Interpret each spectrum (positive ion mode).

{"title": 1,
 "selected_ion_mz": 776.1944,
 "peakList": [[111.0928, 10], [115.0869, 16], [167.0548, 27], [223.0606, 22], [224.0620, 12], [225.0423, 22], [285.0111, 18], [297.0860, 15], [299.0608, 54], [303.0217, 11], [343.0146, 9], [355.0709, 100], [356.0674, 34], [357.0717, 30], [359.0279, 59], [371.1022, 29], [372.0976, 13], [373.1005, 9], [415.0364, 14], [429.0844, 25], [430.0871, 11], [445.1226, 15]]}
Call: Likely siloxane background ion. Eluted at 803 s.

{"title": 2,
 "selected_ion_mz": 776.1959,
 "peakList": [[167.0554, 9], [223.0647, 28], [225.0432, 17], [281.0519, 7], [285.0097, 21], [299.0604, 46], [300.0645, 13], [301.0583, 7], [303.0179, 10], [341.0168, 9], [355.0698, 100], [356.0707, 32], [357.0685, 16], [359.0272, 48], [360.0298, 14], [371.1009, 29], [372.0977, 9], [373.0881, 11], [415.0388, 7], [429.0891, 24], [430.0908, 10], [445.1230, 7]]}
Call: Likely siloxane background ion. Eluted at 805 s.

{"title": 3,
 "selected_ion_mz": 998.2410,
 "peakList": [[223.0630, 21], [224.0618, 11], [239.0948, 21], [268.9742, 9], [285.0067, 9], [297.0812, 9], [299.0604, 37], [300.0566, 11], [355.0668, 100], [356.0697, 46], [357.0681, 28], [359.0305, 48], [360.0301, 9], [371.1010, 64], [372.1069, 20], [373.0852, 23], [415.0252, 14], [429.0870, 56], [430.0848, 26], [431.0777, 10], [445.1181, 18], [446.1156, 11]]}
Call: Likely siloxane background ion. Eluted at 810 s.

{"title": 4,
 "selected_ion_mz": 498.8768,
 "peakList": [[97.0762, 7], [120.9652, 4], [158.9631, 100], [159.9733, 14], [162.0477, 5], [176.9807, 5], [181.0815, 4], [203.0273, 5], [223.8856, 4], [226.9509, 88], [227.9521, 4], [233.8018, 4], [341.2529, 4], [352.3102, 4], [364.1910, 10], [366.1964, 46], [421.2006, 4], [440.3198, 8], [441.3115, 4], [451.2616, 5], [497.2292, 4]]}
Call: Likely inorganic or metal-containing ion. Eluted at 851 s.

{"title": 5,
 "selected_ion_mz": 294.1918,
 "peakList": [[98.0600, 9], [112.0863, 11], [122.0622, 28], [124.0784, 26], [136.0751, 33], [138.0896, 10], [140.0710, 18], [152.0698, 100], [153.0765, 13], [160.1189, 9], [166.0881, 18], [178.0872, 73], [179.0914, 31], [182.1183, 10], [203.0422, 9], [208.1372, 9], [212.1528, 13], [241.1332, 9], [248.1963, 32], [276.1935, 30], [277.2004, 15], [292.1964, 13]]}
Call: Formula candidates: C13H28NO6+ (score 0.28, explains 57%). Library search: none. Eluted at 859 s.

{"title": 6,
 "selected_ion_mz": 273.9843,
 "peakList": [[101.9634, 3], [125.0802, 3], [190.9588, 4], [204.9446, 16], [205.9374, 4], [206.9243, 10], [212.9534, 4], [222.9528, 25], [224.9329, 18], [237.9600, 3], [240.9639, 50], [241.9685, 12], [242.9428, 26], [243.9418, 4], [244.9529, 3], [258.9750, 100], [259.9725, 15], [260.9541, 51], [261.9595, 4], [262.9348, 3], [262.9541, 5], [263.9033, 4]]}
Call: Likely inorganic or metal-containing ion. Eluted at 1081 s.

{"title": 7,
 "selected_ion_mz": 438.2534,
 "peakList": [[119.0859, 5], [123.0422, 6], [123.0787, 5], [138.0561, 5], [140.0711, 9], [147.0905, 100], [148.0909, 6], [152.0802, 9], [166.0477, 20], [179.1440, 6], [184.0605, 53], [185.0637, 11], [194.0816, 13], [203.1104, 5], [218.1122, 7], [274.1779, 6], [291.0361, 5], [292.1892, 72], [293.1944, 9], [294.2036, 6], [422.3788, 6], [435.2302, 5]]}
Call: Formula candidates: C20H40NO7S+ (score 0.14, explains 92%). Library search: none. Eluted at 1141 s.

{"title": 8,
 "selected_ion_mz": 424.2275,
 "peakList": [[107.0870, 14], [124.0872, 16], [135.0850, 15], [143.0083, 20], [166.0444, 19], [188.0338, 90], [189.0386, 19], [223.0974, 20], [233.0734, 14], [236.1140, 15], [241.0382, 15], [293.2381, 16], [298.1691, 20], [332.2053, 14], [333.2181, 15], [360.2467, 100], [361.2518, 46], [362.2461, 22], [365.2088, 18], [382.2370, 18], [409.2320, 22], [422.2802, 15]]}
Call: Small ions: 107.0870 C8H11+. Formula candidates: C21H34N3O4S+ (score 0.09, explains 83%). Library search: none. Eluted at 1200 s.

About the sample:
Study organism: Colostethus panamansis
Acquired on: maXis
Study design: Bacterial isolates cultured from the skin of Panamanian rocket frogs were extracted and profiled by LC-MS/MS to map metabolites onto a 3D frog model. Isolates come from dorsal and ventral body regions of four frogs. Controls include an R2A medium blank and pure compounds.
Setting: ventral skin
Extract: ethyl acetate
Medium: R2A broth
Title: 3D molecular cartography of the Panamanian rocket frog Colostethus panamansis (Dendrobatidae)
